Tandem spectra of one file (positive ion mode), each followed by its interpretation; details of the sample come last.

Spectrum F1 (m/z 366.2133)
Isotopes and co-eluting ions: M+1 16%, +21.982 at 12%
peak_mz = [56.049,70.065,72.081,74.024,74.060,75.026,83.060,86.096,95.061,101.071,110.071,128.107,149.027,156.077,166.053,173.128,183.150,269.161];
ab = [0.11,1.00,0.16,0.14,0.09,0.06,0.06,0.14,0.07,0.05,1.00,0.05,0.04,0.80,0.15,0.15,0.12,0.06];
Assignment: [M+H]+ of C17H27N5O4; a weak lead is CCC(C)C(NC(=O)C1CCCN1)C(=O)NC(Cc1cnc[nH]1)C(=O)O or something close to it. (p = 0.51). Retention 9.1 min. CE 50.
Peak assignments: 56.049 = C3H6N+ | 70.065 = C4H8N+ | 72.081 = C4H10N+ | 74.024 = C2H4NO2+ | 74.060 = C3H8NO+ | 83.060 = C4H7N2+ | 86.096 = C5H12N+ | 95.061 = C5H7N2+ | 101.071 = C4H9N2O+ | 110.071 = C5H8N3+ | 128.107 = C7H14NO+ | 156.077 = C6H10N3O2+ | 166.053 = C11H6N2+• | 173.128 = C8H17N2O2+ | 183.150 = C10H19N2O+ | 269.161 = C12H21N4O3+ (C5H7NO lost)
Chance of each structure for C17H27N5O4 [M+H]+: CCC(C)C(NC(=O)C1CCCN1)C(=O)NC(Cc1cnc[nH]1)C(=O)O: 18% | CC(C)CC(NC(=O)C1CCCN1)C(=O)NC(Cc1cnc[nH]1)C(=O)O: 8% | none of these: 74%

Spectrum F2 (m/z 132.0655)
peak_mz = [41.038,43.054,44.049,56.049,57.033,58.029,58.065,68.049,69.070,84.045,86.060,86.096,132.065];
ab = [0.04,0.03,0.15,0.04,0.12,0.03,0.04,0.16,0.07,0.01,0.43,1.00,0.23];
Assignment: Ion formula C5H10NO3+; adduct and structure open. The spectrum may be mixed. Retention 9.1 min. CE 50.

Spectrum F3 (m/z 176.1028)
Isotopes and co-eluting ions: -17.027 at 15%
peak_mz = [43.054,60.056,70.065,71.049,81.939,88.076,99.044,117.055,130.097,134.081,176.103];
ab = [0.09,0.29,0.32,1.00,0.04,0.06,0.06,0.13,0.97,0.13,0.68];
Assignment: Tentatively 5-Guanidino-2-hydroxypentanoic acid, N=C(N)NCCCC(O)C(=O)O (C6H13N3O3, [M+H]+). (p = 0.63). Retention 9.1 min. CE 50.
Peak assignments: 43.054 = C3H7+ | 70.065 = C4H8N+ | 71.049 = C4H7O+ | 88.076 = C4H10NO+ (C2H4N2O2 lost) | 99.044 = C5H7O2+ (CH7N3O lost) | 117.055 = C5H9O3+ (CH5N3 lost) | 130.097 = C5H12N3O+ (CH2O2 lost) | 134.081 = C5H12NO3+ (CH2N2 lost) | 176.103 = C6H14N3O3+ precursor
Chance of each structure for C6H13N3O3 [M+H]+: 5-Guanidino-2-hydroxypentanoic acid, N=C(N)NCCCC(O)C(=O)O: 63% | none of these: 37%

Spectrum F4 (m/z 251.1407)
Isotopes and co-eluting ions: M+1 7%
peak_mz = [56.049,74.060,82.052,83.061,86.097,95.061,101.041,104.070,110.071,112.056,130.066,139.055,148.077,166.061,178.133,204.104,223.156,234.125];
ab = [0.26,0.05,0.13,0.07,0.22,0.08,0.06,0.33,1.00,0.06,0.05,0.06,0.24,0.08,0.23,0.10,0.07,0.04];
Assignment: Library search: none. No confident formula. Low-mass fragments fit 104.070 C4H10NO2+, 95.061 C5H7N2+, 86.097 C5H12N+, 83.061 C4H7N2+, 56.049 C3H6N+. Retention 9.1 min. CE 50.

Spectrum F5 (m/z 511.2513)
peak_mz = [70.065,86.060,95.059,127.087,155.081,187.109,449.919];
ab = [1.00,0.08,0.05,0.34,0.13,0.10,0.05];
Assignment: [M+H]+ of C22H34N6O8; a weak lead is CC(NC(=O)C1CCCN1C(=O)CNC(=O)C1CC(O)CN1C(=O)C1CCCN1C(=O)CN)C(=O)O or something close to it. Class: Polypeptides. (p = 0.53). Retention 9.2 min. CE 50.
Peak assignments: 70.065 = C4H8N+ | 86.060 = C4H8NO+ | 127.087 = C6H11N2O+ | 155.081 = C7H11N2O2+ | 187.109 = C8H15N2O3+
Chance of each structure for C22H34N6O8 [M+H]+: CC(NC(=O)C1CCCN1C(=O)CNC(=O)C1CC(O)CN1C(=O)C1CCCN1C(=O)CN)C(=O)O: 53% | none of these: 47%

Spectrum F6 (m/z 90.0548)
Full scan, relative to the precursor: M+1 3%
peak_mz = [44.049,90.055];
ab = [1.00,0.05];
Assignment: C3H8NO2+; most likely C3H7NO2 as [M+H]+. No structure assigned. Class: Carboxylic acids and derivatives. This scan alone may not settle the call. (p = 0.92). Retention 9.2 min. CE 50.
Peak assignments: 44.049 = C2H6N+ (CH2O2 lost) | 90.055 = C3H8NO2+ precursor
Chance of each structure for C3H7NO2 [M+H]+: Alanine, CC(N)C(=O)O: 46% | Sarcosine, CNCC(=O)O: 12% | none of these: 42%

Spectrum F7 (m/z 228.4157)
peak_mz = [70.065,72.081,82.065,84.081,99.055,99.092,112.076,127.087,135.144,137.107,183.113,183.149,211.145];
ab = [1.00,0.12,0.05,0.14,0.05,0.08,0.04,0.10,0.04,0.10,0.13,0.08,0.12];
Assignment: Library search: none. No confident formula. Retention 9.1 min. CE 50.

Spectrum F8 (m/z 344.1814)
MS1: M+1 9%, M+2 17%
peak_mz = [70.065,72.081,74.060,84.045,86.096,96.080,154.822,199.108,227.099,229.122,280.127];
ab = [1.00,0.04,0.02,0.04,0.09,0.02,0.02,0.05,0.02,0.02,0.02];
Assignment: [M+H]+ of C15H25N3O6; a weak lead is Pro-Glu-Val, CC(C)C(NC(=O)C(CCC(=O)O)NC(=O)C1CCCN1)C(=O)O or something close to it. (p = 0.53). Retention 9.2 min. CE 50.
Peak assignments: 70.065 = C4H8N+ | 72.081 = C4H10N+ | 86.096 = C5H12N+ | 199.108 = C9H15N2O3+
Chance of each structure for C15H25N3O6 [M+H]+: Pro-Glu-Val, CC(C)C(NC(=O)C(CCC(=O)O)NC(=O)C1CCCN1)C(=O)O: 44% | none of these: 56%

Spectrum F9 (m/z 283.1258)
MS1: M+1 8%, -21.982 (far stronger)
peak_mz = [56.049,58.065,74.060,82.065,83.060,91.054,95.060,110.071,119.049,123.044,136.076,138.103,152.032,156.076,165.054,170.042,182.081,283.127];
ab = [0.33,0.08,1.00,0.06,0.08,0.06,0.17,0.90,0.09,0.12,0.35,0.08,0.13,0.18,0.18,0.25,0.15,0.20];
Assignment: C11H20N2NaO5+; most likely C11H20N2O5 as [M+Na]+. No structure assigned. Class: Carboxylic acids and derivatives. This scan alone may not settle the call. (p = 0.91). Retention 9.1 min. CE 50.
Peak assignments: 56.049 = C3H6N+ | 58.065 = C3H8N+ | 74.060 = C3H8NO+ | 82.065 = C5H8N+ | 83.060 = C4H7N2+ | 91.054 = C7H7+ | 95.060 = C5H7N2+ | 119.049 = C8H7O+ | 123.044 = C7H7O2+ | 136.076 = C8H10NO+ | 152.032 = C5H7NNaO3+ | 165.054 = C9H9O3+ | 170.042 = C5H9NNaO4+ | 182.081 = C9H12NO3+ | 283.127 = C11H20N2NaO5+ precursor

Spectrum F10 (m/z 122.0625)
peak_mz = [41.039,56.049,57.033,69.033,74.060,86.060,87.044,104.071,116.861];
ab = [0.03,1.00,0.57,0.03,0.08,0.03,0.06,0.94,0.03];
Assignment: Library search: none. No confident formula. Low-mass fragments fit 74.060 C3H8NO+. The spectrum may be mixed. Retention 9.2 min. CE 50.

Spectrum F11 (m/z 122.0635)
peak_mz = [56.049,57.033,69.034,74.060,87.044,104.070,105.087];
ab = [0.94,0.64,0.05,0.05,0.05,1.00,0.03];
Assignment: Tentative composition C4H12NOS+. Another ion of the same compound would help confirm this. (p = 0.65) The spectrum may be mixed. Retention 9.1 min. CE 50.
Peak assignments: 56.049 = C3H6N+ (CH6OS lost) | 57.033 = C3H5O+ (CH7NS lost) | 74.060 = C3H8NO+ (CH4S lost)

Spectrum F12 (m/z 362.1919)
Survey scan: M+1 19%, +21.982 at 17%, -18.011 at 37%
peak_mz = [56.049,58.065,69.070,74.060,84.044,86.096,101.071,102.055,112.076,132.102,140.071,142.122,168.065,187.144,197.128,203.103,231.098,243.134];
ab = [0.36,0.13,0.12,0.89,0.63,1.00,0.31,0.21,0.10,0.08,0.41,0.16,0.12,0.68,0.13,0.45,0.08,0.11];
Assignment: [M+H]+ of C15H27N3O7; a weak lead is Thr-Glu-Ile, CCC(C)C(NC(=O)C(CCC(=O)O)NC(=O)C(N)C(C)O)C(=O)O or something close to it. (p = 0.51). Retention 9.1 min. CE 50.
Peak assignments: 56.049 = C3H6N+ | 58.065 = C3H8N+ | 69.070 = C5H9+ | 74.060 = C3H8NO+ | 84.044 = C4H6NO+ | 86.096 = C5H12N+ | 101.071 = C4H9N2O+ | 102.055 = C4H8NO2+ | 112.076 = C6H10NO+ | 132.102 = C6H14NO2+ | 140.071 = C7H10NO2+ | 142.122 = C8H16NO+ | 168.065 = C8H10NO3+ | 187.144 = C9H19N2O2+ | 197.128 = C10H17N2O2+ | 203.103 = C8H15N2O4+ | 231.098 = C9H15N2O5+ | 243.134 = C11H19N2O4+
Chance of each structure for C15H27N3O7 [M+H]+: Thr-Glu-Ile, CCC(C)C(NC(=O)C(CCC(=O)O)NC(=O)C(N)C(C)O)C(=O)O: 17% | Thr-Ile-Glu, CCC(C)C(NC(=O)C(N)C(C)O)C(=O)NC(CCC(=O)O)C(=O)O: 3% | none of these: 80%

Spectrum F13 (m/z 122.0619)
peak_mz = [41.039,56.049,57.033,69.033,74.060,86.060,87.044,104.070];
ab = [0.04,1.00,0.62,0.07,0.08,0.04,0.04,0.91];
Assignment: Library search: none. No confident formula. Low-mass fragments fit 74.060 C3H8NO+, 69.033 C4H5O+, 56.049 C3H6N+. The spectrum may be mixed. Retention 9.1 min. CE 50.

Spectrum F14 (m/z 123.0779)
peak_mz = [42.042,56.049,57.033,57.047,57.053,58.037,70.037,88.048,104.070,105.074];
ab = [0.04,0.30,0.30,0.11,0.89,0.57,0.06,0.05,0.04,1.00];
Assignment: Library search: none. No confident formula. Low-mass fragments fit 57.033 C3H5O+, 56.049 C3H6N+. The spectrum may be mixed. Retention 9.1 min. CE 50.

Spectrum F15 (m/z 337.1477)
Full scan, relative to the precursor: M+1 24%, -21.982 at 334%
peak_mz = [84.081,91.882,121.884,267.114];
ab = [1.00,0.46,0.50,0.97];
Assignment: Ion formula C13H22N4NaO5+; adduct and structure open. This scan alone may not settle the call. Some main peaks are unassigned, so the spectrum may be mixed. Retention 9.1 min. CE 50.

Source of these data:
Organism or sample type: Escherichia coli
Instrument: Thermo Orbitrap Exploris 240
Run details: strain: clinical isolate; dose: 4x MIC; material: culture supernatant; time: 4 h
Study: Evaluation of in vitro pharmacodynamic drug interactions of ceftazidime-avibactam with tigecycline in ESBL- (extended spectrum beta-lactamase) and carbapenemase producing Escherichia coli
